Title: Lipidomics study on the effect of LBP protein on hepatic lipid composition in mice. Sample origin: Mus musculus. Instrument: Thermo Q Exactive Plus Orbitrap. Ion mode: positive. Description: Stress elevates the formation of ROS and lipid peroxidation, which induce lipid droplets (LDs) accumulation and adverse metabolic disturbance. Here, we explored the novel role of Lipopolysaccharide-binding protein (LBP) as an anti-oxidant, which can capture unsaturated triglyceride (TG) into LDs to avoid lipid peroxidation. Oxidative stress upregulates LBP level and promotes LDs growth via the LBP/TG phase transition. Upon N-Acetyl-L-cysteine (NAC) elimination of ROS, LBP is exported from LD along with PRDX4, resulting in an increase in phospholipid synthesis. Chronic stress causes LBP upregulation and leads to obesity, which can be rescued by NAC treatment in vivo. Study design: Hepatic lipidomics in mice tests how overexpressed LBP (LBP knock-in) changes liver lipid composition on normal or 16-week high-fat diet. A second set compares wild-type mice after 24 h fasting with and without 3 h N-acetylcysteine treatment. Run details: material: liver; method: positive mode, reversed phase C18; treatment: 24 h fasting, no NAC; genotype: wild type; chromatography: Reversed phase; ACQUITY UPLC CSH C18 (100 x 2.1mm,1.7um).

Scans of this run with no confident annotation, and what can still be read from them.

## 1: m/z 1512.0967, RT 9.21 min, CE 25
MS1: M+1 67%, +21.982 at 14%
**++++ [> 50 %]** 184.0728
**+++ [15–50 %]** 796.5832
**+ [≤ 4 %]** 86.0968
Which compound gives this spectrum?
[2M+H]+ of C42H78NO8P; a weak lead is PE-NMe(16:0/20:3(8Z,11Z,14Z)), CCCCCC=CCC=CCC=CCCCCCCC(=O)OC(COC(=O)CCCCCCCCCCCCCCC)COP(=O)(O)OCCNC or something close to it. Likely class: Glycerophospholipids. Another ion of the same compound would help confirm this.
Annotated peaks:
  184.0728 = C5H15NO4P+

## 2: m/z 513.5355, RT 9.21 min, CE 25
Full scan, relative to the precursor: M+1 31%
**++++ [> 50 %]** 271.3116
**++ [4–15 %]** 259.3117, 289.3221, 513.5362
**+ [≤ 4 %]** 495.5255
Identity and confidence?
Candidate ion formulas, none certain: C32H69N2O2+ (64% of fragment height).

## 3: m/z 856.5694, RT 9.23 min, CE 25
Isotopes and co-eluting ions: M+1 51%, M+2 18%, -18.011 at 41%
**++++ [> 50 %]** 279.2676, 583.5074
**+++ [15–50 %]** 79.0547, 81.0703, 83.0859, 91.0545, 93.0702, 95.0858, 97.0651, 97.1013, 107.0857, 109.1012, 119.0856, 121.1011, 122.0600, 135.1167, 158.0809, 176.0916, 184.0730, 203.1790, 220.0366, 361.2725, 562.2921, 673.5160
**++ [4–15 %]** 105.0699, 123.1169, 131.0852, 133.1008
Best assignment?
Fragments with one fitting formula: 135.1167 C10H15+, 133.1008 C10H13+, 131.0852 C10H11+, 123.1169 C9H15+, 121.1011 C9H13+, 119.0856 C9H11+, 109.1012 C8H13+, 107.0857 C8H11+, 105.0699 C8H9+, 97.1013 C7H13+, 97.0651 C6H9O+, 95.0858 C7H11+, 93.0702 C7H9+, 91.0545 C7H7+, 83.0859 C6H11+, 81.0703 C6H9+, 79.0547 C6H7+. Possible markers: 91.0545 (benzyl or tropylium).

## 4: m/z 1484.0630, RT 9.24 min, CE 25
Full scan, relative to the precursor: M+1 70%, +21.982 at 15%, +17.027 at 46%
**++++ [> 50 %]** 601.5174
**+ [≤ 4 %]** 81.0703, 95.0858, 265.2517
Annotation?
Composition C82H153N2O16P2+; not identified further. Another ion of the same compound would help confirm this. Much of the strong signal is not assigned to this ion.

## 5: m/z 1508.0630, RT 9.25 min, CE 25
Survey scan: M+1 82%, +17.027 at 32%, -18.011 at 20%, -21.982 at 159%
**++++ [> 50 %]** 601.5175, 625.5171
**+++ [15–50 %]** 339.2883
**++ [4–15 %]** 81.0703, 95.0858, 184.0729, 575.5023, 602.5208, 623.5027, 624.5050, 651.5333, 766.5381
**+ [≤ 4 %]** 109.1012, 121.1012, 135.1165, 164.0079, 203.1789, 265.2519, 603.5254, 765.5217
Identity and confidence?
Best ion formula, uncertain: C84H153N2O16P2+. Another ion of the same compound would help confirm this. Much of the strong signal is not assigned to this ion.

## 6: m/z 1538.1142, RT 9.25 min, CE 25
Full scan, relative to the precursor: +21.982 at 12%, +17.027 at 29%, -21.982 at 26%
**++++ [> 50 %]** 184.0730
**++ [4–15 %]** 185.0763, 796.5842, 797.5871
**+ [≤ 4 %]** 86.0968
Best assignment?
Probably PC 34:2, C42H80NO8P, as [2M+Na]+. Another ion of the same compound would help confirm this.

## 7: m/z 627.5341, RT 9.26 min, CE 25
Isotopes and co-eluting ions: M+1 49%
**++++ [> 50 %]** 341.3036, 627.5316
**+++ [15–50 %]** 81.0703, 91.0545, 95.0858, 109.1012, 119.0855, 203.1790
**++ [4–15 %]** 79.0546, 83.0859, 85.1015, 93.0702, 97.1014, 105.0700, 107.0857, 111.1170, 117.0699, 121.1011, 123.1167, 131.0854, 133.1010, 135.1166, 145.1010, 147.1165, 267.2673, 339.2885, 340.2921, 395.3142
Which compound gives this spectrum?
Fragments with one fitting formula: 147.1165 C11H15+, 135.1166 C10H15+, 133.1010 C10H13+, 131.0854 C10H11+, 123.1167 C9H15+, 121.1011 C9H13+, 119.0855 C9H11+, 117.0699 C9H9+, 111.1170 C8H15+, 109.1012 C8H13+, 107.0857 C8H11+, 105.0700 C8H9+, 97.1014 C7H13+, 95.0858 C7H11+, 93.0702 C7H9+, 91.0545 C7H7+, 85.1015 C6H13+, 83.0859 C6H11+, 81.0703 C6H9+, 79.0546 C6H7+. Possible markers: 91.0545 (benzyl or tropylium).

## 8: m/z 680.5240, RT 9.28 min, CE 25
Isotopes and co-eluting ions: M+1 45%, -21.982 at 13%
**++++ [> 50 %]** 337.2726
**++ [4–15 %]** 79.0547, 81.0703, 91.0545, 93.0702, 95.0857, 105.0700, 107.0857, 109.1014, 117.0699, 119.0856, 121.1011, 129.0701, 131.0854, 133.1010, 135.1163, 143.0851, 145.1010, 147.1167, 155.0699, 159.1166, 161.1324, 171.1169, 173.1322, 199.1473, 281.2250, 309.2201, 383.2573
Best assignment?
Composition C43H70NO5+; not identified further. This scan alone may not settle the call.

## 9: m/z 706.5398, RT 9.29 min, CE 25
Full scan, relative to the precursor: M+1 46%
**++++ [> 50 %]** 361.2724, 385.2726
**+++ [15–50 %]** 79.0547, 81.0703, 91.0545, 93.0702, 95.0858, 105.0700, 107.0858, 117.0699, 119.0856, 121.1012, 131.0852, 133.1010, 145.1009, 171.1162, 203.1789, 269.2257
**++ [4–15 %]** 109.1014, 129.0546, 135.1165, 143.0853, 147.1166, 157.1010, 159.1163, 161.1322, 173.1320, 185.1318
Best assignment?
Best ion formula, uncertain: C45H72NO5+.
Annotated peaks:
  79.0547 = C6H7+
  81.0703 = C6H9+
  91.0545 = C7H7+
  93.0702 = C7H9+
  95.0858 = C7H11+
  105.0700 = C8H9+
  107.0858 = C8H11+
  109.1014 = C8H13+
  117.0699 = C9H9+
  119.0856 = C9H11+
  121.1012 = C9H13+
  129.0546 = C6H9O3+
  131.0852 = C10H11+
  133.1010 = C10H13+
  135.1165 = C10H15+
  143.0853 = C11H11+
  145.1009 = C11H13+
  147.1166 = C11H15+
  157.1010 = C12H13+
  159.1163 = C12H15+
  161.1322 = C12H17+
  171.1162 = C13H15+
  173.1320 = C13H17+
  203.1789 = C15H23+
  269.2257 = C20H29+
  385.2726 = C25H37O3+

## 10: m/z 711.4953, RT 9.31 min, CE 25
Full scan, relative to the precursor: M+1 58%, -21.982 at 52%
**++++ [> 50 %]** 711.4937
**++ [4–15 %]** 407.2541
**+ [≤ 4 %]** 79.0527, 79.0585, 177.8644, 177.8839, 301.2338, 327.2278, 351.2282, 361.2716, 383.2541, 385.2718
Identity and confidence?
Best ion formula, uncertain: C45H68NaO5+. Another ion of the same compound would help confirm this.

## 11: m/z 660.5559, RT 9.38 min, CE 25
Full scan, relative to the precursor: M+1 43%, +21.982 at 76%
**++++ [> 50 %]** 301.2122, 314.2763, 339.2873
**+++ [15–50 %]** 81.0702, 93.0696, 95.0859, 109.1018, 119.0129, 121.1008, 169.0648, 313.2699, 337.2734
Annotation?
Best ion formula, uncertain: C41H74NO5+.

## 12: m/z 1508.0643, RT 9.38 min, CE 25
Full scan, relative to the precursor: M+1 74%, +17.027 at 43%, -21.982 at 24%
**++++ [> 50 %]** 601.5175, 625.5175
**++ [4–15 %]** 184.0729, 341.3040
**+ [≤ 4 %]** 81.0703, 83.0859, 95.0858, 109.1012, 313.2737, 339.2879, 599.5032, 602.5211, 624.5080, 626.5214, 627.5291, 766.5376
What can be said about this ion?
Composition C84H153N2O16P2+; not identified further. Another ion of the same compound would help confirm this. Much of the strong signal is not assigned to this ion.

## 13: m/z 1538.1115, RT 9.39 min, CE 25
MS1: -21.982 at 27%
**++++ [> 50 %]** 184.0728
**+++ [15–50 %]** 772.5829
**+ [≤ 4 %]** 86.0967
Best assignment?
Lipid PC 34:2 (C42H80NO8P, [2M+Na]+); chains and positions are not fixed. Another ion of the same compound would help confirm this.

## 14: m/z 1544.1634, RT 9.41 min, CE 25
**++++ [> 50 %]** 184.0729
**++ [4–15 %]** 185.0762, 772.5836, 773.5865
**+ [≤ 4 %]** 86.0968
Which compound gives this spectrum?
Best ion formula, uncertain: C86H165N2O16P2+.
Annotated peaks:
  184.0729 = C5H15NO4P+

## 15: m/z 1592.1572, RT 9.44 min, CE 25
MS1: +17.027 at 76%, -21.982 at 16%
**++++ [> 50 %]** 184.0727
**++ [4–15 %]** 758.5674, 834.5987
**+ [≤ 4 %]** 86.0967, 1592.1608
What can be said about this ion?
Best ion formula, uncertain: C90H165N2O16P2+.
Annotated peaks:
  184.0727 = C5H15NO4P+
  1592.1608 = C90H165N2O16P2+ precursor

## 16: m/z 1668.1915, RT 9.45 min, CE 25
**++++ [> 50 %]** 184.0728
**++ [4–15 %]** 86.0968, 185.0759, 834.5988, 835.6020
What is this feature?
Lipid PC 40:6 (C48H84NO8P, [2M+H]+); chains and positions are not fixed. Another ion of the same compound would help confirm this.
Annotated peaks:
  86.0968 = C5H12N+
  184.0728 = C5H15NO4P+

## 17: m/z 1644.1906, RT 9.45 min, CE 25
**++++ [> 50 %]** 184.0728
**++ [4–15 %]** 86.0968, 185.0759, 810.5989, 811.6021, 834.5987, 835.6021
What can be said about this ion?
Best ion formula, uncertain: C94H169N2O16P2+.
Annotated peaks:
  86.0968 = C5H12N+
  184.0728 = C5H15NO4P+

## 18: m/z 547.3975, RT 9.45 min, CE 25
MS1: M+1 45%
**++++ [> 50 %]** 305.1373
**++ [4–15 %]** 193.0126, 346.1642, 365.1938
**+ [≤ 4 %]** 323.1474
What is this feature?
Composition C33H55O6+; not identified further.

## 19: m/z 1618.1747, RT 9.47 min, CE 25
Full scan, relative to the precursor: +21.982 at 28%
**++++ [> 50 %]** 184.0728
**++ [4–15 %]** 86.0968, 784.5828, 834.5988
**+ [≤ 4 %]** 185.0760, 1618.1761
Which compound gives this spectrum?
Best ion formula, uncertain: C90H168N2NaO16P2+.
Annotated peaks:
  86.0968 = C5H12N+
  1618.1761 = C90H168N2NaO16P2+ precursor
